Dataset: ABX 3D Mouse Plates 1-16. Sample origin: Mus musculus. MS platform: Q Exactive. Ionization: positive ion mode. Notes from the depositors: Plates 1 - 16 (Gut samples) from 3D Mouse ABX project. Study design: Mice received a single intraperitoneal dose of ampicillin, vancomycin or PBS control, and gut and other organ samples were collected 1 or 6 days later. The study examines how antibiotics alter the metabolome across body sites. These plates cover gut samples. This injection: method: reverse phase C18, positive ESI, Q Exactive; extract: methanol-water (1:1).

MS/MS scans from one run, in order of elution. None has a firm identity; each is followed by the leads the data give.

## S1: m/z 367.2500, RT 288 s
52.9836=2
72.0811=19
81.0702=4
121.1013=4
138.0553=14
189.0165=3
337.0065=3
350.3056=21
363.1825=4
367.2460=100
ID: Fragments with one fitting formula: 138.0553 C7H8NO2+, 121.1013 C9H13+, 81.0702 C6H9+, 72.0811 C4H10N+. Formula: undetermined. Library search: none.

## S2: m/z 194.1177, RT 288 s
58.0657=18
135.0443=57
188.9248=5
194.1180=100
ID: [M]+ of C11H16NO2; best candidate, uncertain: (4-carboxyphenyl)methyl-trimethylazanium, C[N+](C)(C)Cc1ccc(C(=O)O)cc1.
Possible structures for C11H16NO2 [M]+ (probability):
- (4-carboxyphenyl)methyl-trimethylazanium, C[N+](C)(C)Cc1ccc(C(=O)O)cc1 56%
- (3-carboxyphenyl)methyl-trimethylazanium, C[N+](C)(C)Cc1cccc(C(=O)O)c1 6%
- something else 38%
Assigned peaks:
- m/z 58.0657 C3H8N+
- m/z 135.0443 C8H7O2+ loss of C3H9N
- m/z 194.1180 precursor

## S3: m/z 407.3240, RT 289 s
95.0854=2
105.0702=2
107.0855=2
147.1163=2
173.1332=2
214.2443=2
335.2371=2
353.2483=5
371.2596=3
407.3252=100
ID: Fragments with one fitting formula: 173.1332 C13H17+, 107.0855 C8H11+, 105.0702 C8H9+, 95.0854 C7H11+. Formula: undetermined. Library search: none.

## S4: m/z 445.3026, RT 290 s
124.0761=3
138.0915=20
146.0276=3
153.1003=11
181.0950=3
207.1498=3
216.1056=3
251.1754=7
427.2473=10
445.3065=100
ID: Fragments with one fitting formula: 138.0915 C8H12NO+, 124.0761 C7H10NO+. Formula: undetermined. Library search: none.

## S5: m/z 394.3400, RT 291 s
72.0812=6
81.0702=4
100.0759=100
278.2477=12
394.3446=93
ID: Fragments with one fitting formula: 100.0759 C5H10NO+, 72.0812 C4H10N+. Formula: undetermined. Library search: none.

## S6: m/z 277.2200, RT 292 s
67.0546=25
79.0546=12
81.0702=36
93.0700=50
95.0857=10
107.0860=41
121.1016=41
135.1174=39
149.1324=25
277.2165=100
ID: Fragments with one fitting formula: 67.0546 C5H7+. Formula candidates: C15H33O2S+, score 0.19. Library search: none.

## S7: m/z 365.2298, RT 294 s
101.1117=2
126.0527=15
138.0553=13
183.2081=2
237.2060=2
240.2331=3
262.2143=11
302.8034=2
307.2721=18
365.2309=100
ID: Best ion formula, uncertain: C19H34NaO5+. Another ion of the same compound would help confirm this.

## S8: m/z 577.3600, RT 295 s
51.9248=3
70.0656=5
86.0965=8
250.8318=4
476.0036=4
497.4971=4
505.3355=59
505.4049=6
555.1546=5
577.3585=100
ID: Fragments with one fitting formula: 86.0965 C5H12N+, 70.0656 C4H8N+. Formula: undetermined. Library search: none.
